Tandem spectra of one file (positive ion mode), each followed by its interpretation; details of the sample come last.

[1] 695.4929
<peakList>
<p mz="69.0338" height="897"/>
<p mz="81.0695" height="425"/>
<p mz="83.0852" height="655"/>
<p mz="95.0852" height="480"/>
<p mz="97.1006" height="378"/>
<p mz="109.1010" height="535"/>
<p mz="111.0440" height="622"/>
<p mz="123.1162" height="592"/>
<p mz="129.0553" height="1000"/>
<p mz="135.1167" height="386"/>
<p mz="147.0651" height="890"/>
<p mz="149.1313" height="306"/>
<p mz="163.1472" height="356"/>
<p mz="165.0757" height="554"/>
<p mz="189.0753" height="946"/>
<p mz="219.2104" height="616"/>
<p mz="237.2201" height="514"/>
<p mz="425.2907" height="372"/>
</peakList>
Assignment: By mass alone: 163.1472 C12H19+, 147.0651 C6H11O4+, 135.1167 C10H15+, 123.1162 C9H15+, 111.0440 C6H7O2+, 109.1010 C8H13+, 97.1006 C7H13+, 95.0852 C7H11+, 83.0852 C6H11+, 81.0695 C6H9+, 69.0338 C4H5O+. Retention 6.4 min.

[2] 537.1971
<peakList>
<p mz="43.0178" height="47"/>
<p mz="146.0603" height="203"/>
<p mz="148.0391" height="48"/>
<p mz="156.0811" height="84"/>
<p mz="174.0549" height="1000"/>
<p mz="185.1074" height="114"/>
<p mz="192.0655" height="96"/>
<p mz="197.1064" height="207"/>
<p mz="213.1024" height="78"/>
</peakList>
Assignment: Ion formula C27H29N4O8+; adduct and structure open. A better scan would help confirm this. Retention 6.3 min.
Peak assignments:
43.0178 = C2H3O+
146.0603 = C9H8NO+
148.0391 = C8H6NO2+
156.0811 = C11H10N+
174.0549 = C10H8NO2+
185.1074 = C12H13N2+
192.0655 = C10H10NO3+
197.1064 = C13H13N2+
213.1024 = C13H13N2O+

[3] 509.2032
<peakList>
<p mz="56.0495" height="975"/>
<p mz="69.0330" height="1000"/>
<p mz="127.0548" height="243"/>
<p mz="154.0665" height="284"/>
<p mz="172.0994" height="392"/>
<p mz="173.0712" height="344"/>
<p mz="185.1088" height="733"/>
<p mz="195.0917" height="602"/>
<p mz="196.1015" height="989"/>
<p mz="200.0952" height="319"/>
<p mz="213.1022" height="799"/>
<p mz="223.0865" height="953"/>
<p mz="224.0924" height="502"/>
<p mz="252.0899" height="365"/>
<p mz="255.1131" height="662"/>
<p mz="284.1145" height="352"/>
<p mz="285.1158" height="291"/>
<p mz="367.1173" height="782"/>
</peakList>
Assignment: C26H29N4O7+; most likely C26H28N4O7 as [M+H]+. No structure assigned. Retention 6.2 min.
Chance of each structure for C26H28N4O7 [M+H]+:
COC(=O)C(CC1(O)c2ccccc2N2C(=O)C(C)(C)N(O)C21)n1c(C(C)O)nc2ccccc2c1=O (in silico), p=0.17
COCON1C2N(C(=O)C1(C)C)c1ccccc1C2(O)CC(C(=O)OC)n1cnc2ccccc2c1=O (in silico), p=0.03
something else, p=0.80
Peak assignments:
56.0495 = C3H6N+
69.0330 = C4H5O+
127.0548 = C10H7+
172.0994 = C11H12N2+•
173.0712 = C10H9N2O+
195.0917 = C13H11N2+
213.1022 = C13H13N2O+
223.0865 = C14H11N2O+
224.0924 = C11H14NO4+
252.0899 = C15H12N2O2+•
255.1131 = C15H15N2O2+
284.1145 = C16H16N2O3+•
367.1173 = C21H19O6+

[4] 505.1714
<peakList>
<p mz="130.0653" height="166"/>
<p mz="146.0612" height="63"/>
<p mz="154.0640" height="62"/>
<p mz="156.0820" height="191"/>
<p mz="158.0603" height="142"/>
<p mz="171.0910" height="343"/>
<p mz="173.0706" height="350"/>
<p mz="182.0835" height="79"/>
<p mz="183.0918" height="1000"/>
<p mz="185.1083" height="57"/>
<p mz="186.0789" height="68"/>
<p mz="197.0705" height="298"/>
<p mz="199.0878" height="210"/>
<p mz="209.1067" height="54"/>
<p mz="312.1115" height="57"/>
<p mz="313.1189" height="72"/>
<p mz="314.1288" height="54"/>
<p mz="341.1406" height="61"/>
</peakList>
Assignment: C26H25N4O7+; most likely C26H24N4O7 as [M+H]+. No structure assigned. Class: Carboxylic acids and derivatives. Retention 6.3 min.
Chance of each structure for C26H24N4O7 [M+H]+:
Tryptoquialanine B, CC(=O)OC(C)c1nc2ccccc2c(=O)n1C1CC2(OC1=O)c1ccccc1N1C(=O)C(C)N(O)C12, p=0.18
CC(=O)ON1C(C)C(=O)N2c3ccccc3C3(CC(n4c(C(C)O)nc5ccccc5c4=O)C(=O)O3)C21 (in silico), p=0.08
something else, p=0.74
Peak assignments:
130.0653 = C9H8N+
154.0640 = C11H8N+
158.0603 = C10H8NO+
171.0910 = C11H11N2+
173.0706 = C10H9N2O+
183.0918 = C12H11N2+
197.0705 = C12H9N2O+
209.1067 = C14H13N2+
312.1115 = C20H14N3O+
313.1189 = C17H17N2O4+
314.1288 = C20H16N3O+

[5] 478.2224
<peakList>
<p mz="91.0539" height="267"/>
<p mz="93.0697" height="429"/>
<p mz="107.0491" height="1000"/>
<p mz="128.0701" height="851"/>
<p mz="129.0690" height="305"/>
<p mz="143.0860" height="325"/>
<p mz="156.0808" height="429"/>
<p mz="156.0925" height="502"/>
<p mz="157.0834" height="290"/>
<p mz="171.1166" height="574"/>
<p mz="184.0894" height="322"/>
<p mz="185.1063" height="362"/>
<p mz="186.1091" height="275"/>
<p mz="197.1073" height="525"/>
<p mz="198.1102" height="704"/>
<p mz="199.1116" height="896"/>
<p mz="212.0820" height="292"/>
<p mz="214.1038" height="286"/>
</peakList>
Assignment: Tentative composition C28H32NO6+. A better scan would help confirm this. Retention 6.2 min.
Peak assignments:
91.0539 = C7H7+
93.0697 = C7H9+
107.0491 = C7H7O+
128.0701 = C6H10NO2+
129.0690 = C10H9+
143.0860 = C11H11+
156.0808 = C11H10N+
156.0925 = C12H12+•
171.1166 = C13H15+
199.1116 = C14H15O+
212.0820 = C14H12O2+•

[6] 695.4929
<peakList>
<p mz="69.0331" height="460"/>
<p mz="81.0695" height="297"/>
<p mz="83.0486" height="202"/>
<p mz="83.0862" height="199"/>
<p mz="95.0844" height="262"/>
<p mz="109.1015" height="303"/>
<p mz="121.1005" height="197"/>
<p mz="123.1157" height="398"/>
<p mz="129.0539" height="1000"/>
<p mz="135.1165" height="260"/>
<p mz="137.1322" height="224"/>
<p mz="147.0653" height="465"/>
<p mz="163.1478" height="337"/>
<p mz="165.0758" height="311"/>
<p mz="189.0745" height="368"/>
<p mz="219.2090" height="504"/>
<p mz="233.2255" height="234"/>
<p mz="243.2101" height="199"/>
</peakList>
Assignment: By mass alone: 163.1478 C12H19+, 137.1322 C10H17+, 135.1165 C10H15+, 121.1005 C9H13+, 109.1015 C8H13+, 81.0695 C6H9+. Retention 6.4 min.

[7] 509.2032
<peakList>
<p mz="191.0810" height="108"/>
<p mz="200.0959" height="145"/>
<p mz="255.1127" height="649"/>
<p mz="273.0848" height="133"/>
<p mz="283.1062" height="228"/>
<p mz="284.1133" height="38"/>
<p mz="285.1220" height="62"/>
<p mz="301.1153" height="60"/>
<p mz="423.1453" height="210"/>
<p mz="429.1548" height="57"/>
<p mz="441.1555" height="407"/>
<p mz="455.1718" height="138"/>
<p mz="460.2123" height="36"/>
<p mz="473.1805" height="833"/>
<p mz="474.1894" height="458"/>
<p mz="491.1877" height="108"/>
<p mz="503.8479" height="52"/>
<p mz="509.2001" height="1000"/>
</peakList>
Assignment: C26H29N4O7+; most likely C26H28N4O7 as [M+H]+. No structure assigned. Retention 6.2 min.
Chance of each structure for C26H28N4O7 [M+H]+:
COC(=O)C(CC1(O)c2ccccc2N2C(=O)C(C)(C)N(O)C21)n1c(C(C)O)nc2ccccc2c1=O (in silico), p=0.16
something else, p=0.84
Peak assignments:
191.0810 = C10H11N2O2+
255.1127 = C15H15N2O2+
273.0848 = C11H15NO7+•
283.1062 = C16H15N2O3+
284.1133 = C13H18NO6+
285.1220 = C16H17N2O3+
423.1453 = C25H19N4O3+
429.1548 = C24H21N4O4+
441.1555 = C25H21N4O4+
455.1718 = C26H23N4O4+
473.1805 = C26H25N4O5+
474.1894 = C26H26N4O5+•
509.2001 = precursor

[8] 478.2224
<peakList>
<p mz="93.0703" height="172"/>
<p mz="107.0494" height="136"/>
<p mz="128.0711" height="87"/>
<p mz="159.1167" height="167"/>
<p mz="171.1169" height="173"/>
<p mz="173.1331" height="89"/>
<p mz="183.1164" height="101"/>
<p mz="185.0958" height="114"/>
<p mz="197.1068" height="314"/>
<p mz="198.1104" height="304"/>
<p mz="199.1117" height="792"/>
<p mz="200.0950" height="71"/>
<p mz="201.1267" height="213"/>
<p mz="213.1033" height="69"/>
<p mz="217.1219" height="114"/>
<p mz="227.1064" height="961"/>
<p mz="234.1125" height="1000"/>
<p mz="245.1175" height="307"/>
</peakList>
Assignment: C28H32NO6+; most likely C28H31NO6 as [M+H]+. No structure assigned. Retention 6.2 min.
Peak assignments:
93.0703 = C7H9+
107.0494 = C7H7O+
128.0711 = C6H10NO2+
159.1167 = C12H15+
171.1169 = C13H15+
173.1331 = C13H17+
183.1164 = C14H15+
185.0958 = C13H13O+
199.1117 = C14H15O+
201.1267 = C14H17O+
217.1219 = C14H17O2+
227.1064 = C15H15O2+
234.1125 = C13H16NO3+
245.1175 = C15H17O3+

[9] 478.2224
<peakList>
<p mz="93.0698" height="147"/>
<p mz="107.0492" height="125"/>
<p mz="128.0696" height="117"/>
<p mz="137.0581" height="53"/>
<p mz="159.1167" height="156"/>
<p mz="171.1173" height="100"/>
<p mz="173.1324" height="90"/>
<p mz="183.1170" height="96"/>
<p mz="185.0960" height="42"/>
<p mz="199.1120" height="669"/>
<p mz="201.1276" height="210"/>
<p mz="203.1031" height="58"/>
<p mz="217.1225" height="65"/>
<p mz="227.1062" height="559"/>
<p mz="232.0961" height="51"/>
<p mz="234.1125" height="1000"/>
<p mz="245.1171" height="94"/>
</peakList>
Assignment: Tentative composition C28H32NO6+. Retention 6.4 min.
Peak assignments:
93.0698 = C7H9+
107.0492 = C7H7O+
128.0696 = C6H10NO2+
159.1167 = C12H15+
171.1173 = C13H15+
173.1324 = C13H17+
183.1170 = C14H15+
185.0960 = C13H13O+
199.1120 = C14H15O+
201.1276 = C14H17O+
217.1225 = C14H17O2+
227.1062 = C15H15O2+
232.0961 = C13H14NO3+
234.1125 = C13H16NO3+
245.1171 = C15H17O3+

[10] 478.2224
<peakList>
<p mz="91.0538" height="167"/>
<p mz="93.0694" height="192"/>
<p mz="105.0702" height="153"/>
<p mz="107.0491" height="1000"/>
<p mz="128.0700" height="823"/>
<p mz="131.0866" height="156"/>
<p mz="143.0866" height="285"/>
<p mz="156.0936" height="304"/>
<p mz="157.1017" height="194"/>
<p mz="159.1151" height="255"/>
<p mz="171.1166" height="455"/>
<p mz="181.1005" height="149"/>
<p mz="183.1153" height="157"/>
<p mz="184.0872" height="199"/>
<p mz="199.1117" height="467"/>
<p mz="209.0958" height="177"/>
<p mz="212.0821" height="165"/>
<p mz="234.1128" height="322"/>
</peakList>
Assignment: Tentative composition C28H32NO6+. A better scan would help confirm this. Retention 6.3 min.
Peak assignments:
91.0538 = C7H7+
93.0694 = C7H9+
105.0702 = C8H9+
107.0491 = C7H7O+
128.0700 = C6H10NO2+
156.0936 = C12H12+•
157.1017 = C12H13+
171.1166 = C13H15+
181.1005 = C14H13+
184.0872 = C13H12O+•
199.1117 = C14H15O+
209.0958 = C15H13O+
212.0821 = C14H12O2+•
234.1128 = C13H16NO3+

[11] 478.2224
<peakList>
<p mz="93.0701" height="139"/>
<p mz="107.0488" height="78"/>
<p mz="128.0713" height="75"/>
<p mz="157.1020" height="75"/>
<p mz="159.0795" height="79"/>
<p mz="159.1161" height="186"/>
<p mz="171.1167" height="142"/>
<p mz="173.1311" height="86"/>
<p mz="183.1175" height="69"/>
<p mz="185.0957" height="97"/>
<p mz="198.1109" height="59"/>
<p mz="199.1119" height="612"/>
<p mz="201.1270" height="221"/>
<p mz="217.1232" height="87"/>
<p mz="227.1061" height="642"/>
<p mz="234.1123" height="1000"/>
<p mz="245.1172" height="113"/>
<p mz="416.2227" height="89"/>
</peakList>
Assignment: C28H32NO6+; most likely C28H31NO6 as [M+H]+. No structure assigned. Retention 6.3 min.
Peak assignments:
93.0701 = C7H9+
107.0488 = C7H7O+
128.0713 = C6H10NO2+
159.0795 = C11H11O+
159.1161 = C12H15+
171.1167 = C13H15+
183.1175 = C14H15+
185.0957 = C13H13O+
199.1119 = C14H15O+
201.1270 = C14H17O+
227.1061 = C15H15O2+
234.1123 = C13H16NO3+
245.1172 = C15H17O3+
416.2227 = C27H30NO3+

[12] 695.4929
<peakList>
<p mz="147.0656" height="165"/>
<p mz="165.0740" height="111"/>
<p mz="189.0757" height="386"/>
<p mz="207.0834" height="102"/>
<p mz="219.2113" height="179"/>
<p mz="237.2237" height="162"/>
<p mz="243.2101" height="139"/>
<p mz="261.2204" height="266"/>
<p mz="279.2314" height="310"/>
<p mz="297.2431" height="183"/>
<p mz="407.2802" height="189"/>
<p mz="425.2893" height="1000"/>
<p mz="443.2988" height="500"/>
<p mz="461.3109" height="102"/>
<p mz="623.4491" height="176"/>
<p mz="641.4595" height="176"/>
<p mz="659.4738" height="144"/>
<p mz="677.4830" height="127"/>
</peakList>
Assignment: Mass differences fit H2O to 677.4830, 2 H2O to 659.4738, 3 H2O to 641.4595. Ranked ion formulas (unconfirmed): C37H67N4O8+, score 0.20. Retention 6.4 min.

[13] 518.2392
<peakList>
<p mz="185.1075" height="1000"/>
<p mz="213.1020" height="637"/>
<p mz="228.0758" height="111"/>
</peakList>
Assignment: Tentatively Fiscalin F, COC1(C(C)C)NC(=O)C(CC2(O)c3ccccc3N3C(=O)C(C)(C)NC32)n2c1nc1ccccc1c2=O (C28H31N5O5, [M+H]+). Class: Diazanaphthalenes. Retention 6.2 min.
Chance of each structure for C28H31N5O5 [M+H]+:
Fiscalin F, COC1(C(C)C)NC(=O)C(CC2(O)c3ccccc3N3C(=O)C(C)(C)NC32)n2c1nc1ccccc1c2=O, p=0.61
something else, p=0.39
Peak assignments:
185.1075 = C12H13N2+
213.1020 = C13H13N2O+
228.0758 = C12H10N3O2+

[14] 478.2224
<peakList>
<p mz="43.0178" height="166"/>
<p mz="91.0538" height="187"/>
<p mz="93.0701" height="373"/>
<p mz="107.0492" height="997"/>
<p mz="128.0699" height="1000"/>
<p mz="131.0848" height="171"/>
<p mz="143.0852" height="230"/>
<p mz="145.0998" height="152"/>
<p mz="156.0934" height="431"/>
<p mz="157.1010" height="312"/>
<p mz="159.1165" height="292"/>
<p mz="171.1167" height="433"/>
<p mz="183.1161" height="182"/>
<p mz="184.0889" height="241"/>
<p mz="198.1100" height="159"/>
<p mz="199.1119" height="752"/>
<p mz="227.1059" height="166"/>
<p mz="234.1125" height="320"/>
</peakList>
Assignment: Tentative composition C28H32NO6+. A better scan would help confirm this. Retention 6.3 min.
Peak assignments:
43.0178 = C2H3O+
91.0538 = C7H7+
93.0701 = C7H9+
107.0492 = C7H7O+
128.0699 = C6H10NO2+
131.0848 = C10H11+
143.0852 = C11H11+
156.0934 = C12H12+•
157.1010 = C12H13+
159.1165 = C12H15+
171.1167 = C13H15+
183.1161 = C14H15+
184.0889 = C13H12O+•
199.1119 = C14H15O+
227.1059 = C15H15O2+
234.1125 = C13H16NO3+

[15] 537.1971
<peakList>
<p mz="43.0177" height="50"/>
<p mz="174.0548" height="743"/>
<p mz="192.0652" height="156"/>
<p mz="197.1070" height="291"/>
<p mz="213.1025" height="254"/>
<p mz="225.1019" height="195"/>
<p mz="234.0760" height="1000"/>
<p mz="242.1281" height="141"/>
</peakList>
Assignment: Ion formula C27H29N4O8+; adduct and structure open. A better scan would help confirm this. Retention 6.3 min.
Peak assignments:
43.0177 = C2H3O+
174.0548 = C10H8NO2+
192.0652 = C10H10NO3+
197.1070 = C13H13N2+
213.1025 = C13H13N2O+
225.1019 = C14H13N2O+
234.0760 = C12H12NO4+
242.1281 = C14H16N3O+

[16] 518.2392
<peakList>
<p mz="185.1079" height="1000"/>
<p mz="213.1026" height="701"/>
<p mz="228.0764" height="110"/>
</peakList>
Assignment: Tentatively Fiscalin F, COC1(C(C)C)NC(=O)C(CC2(O)c3ccccc3N3C(=O)C(C)(C)NC32)n2c1nc1ccccc1c2=O (C28H31N5O5, [M+H]+). Class: Diazanaphthalenes. Retention 6.2 min.
Chance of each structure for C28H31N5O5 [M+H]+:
Fiscalin F, COC1(C(C)C)NC(=O)C(CC2(O)c3ccccc3N3C(=O)C(C)(C)NC32)n2c1nc1ccccc1c2=O, p=0.61
something else, p=0.39
Peak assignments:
185.1079 = C12H13N2+
213.1026 = C13H13N2O+
228.0764 = C12H10N3O2+

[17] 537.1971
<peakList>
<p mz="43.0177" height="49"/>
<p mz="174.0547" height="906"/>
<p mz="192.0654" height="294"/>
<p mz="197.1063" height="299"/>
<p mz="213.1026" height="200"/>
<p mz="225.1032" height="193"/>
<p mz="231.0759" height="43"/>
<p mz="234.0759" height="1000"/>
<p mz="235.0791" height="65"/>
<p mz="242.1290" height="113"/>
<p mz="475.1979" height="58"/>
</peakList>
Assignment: C27H29N4O8+; most likely C27H28N4O8 as [M+H]+. No structure assigned. A better scan would help confirm this. Retention 6.3 min.
Peak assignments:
43.0177 = C2H3O+
174.0547 = C10H8NO2+
192.0654 = C10H10NO3+
197.1063 = C13H13N2+
213.1026 = C13H13N2O+
231.0759 = C12H11N2O3+
234.0759 = C12H12NO4+
242.1290 = C14H16N3O+
475.1979 = C26H27N4O5+

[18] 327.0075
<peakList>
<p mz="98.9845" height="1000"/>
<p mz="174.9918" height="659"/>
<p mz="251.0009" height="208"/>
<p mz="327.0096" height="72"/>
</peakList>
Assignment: Tentative composition C9H19Cl3O4P+. Retention 6.4 min.

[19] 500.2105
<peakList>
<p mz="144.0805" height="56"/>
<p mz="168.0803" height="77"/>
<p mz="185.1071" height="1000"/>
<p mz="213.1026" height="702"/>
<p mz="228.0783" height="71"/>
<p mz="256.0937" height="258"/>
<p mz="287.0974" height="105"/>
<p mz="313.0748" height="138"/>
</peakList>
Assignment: Tentative composition C28H30N5O2S+. Retention 6.2 min.
Peak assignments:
144.0805 = C10H10N+
185.1071 = C12H13N2+
213.1026 = C13H13N2O+
287.0974 = C16H17NO2S+•
313.0748 = C15H13N4O2S+

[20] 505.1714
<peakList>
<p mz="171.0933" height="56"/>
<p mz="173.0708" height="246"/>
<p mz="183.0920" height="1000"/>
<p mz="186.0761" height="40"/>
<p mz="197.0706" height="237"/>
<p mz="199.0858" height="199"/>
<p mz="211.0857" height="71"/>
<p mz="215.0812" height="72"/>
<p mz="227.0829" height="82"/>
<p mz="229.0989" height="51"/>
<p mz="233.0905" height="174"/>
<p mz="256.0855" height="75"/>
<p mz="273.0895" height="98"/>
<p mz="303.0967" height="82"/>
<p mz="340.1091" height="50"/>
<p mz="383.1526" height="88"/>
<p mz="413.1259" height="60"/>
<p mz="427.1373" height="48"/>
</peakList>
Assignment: C26H25N4O7+; most likely C26H24N4O7 as [M+H]+. No structure assigned. Class: Carboxylic acids and derivatives. Retention 6.3 min.
Chance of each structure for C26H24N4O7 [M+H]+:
Tryptoquialanine B, CC(=O)OC(C)c1nc2ccccc2c(=O)n1C1CC2(OC1=O)c1ccccc1N1C(=O)C(C)N(O)C12, p=0.15
CC(=O)ON1C(C)C(=O)N2c3ccccc3C3(CC(n4c(C(C)O)nc5ccccc5c4=O)C(=O)O3)C21 (in silico), p=0.04
something else, p=0.81
Peak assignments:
173.0708 = C10H9N2O+
183.0920 = C12H11N2+
186.0761 = C8H12NO4+
197.0706 = C12H9N2O+
199.0858 = C12H11N2O+
211.0857 = C13H11N2O+
215.0812 = C12H11N2O2+
256.0855 = C17H10N3+
303.0967 = C15H15N2O5+

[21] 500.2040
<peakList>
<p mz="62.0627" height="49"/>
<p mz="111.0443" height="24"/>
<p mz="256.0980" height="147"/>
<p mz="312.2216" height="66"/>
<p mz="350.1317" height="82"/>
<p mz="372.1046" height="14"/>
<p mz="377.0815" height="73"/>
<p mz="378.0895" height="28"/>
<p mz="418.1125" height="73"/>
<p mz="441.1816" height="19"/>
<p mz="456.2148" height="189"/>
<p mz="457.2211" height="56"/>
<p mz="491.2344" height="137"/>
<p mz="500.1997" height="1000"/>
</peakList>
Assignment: Mass differences fit CO2 to 456.2148. By mass alone: 111.0443 C6H7O2+. Retention 6.4 min.

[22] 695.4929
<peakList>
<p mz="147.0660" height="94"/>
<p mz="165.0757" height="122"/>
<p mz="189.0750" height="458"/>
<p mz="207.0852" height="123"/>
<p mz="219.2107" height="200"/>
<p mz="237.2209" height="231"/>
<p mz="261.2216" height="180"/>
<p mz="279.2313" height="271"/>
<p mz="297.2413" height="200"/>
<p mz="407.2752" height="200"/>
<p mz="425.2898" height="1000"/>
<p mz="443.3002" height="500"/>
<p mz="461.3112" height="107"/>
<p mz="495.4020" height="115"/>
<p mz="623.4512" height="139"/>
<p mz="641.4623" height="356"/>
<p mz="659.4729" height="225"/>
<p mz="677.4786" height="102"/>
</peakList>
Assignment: Mass differences fit 2 H2O to 659.4729, 3 H2O to 641.4623. By mass alone: 165.0757 C6H13O5+. Retention 6.4 min.

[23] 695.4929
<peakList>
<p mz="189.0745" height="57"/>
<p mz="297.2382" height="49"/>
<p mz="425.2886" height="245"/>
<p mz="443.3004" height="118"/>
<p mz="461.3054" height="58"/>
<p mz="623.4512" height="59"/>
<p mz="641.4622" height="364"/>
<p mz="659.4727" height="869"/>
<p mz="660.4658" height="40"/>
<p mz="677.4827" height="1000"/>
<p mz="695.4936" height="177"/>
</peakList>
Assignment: Mass differences fit H2O to 677.4827, 2 H2O to 659.4727, 3 H2O to 641.4622. Retention 6.4 min.

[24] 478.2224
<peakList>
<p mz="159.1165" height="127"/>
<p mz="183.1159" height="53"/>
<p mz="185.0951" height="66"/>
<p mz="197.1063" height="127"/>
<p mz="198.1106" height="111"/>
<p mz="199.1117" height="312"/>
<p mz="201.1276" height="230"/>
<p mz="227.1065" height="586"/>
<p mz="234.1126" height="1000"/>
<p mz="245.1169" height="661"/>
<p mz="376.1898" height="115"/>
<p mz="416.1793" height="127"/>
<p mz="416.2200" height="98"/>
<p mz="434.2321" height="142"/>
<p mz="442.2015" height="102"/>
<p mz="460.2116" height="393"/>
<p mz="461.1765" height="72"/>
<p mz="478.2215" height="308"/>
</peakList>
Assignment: C28H32NO6+; most likely C28H31NO6 as [M+H]+. No structure assigned. Retention 6.2 min.
Peak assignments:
159.1165 = C12H15+
183.1159 = C14H15+
185.0951 = C13H13O+
199.1117 = C14H15O+
201.1276 = C14H17O+
227.1065 = C15H15O2+
234.1126 = C13H16NO3+
245.1169 = C15H17O3+
376.1898 = C24H26NO3+
416.2200 = C27H30NO3+
434.2321 = C27H32NO4+
442.2015 = C28H28NO4+
460.2116 = C28H30NO5+
478.2215 = precursor

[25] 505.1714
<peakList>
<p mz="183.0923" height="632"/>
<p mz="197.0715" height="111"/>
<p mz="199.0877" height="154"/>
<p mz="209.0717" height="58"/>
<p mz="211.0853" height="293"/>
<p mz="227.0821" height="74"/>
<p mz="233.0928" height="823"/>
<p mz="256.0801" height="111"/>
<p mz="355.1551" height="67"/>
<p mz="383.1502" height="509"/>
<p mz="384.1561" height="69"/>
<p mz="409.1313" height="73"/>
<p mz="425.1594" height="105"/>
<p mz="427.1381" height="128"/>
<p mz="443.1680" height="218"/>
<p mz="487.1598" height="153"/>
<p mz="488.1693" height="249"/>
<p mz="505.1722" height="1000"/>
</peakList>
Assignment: C26H25N4O7+; most likely C26H24N4O7 as [M+H]+. No structure assigned. Class: Carboxylic acids and derivatives. Retention 6.3 min.
Chance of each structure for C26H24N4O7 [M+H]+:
Tryptoquialanine B, CC(=O)OC(C)c1nc2ccccc2c(=O)n1C1CC2(OC1=O)c1ccccc1N1C(=O)C(C)N(O)C12, p=0.15
CC(=O)ON1C(C)C(=O)N2c3ccccc3C3(CC(n4c(C(C)O)nc5ccccc5c4=O)C(=O)O3)C21 (in silico), p=0.04
something else, p=0.81
Peak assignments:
183.0923 = C12H11N2+
197.0715 = C12H9N2O+
211.0853 = C13H11N2O+
227.0821 = C13H11N2O2+
383.1502 = C23H19N4O2+
427.1381 = C24H19N4O4+
487.1598 = C26H23N4O6+
488.1693 = C26H24N4O6+•
505.1722 = precursor

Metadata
Species: Penicillium atrosanguineum
Acquired on: 6545 Q-TOF LC/MS
Preparation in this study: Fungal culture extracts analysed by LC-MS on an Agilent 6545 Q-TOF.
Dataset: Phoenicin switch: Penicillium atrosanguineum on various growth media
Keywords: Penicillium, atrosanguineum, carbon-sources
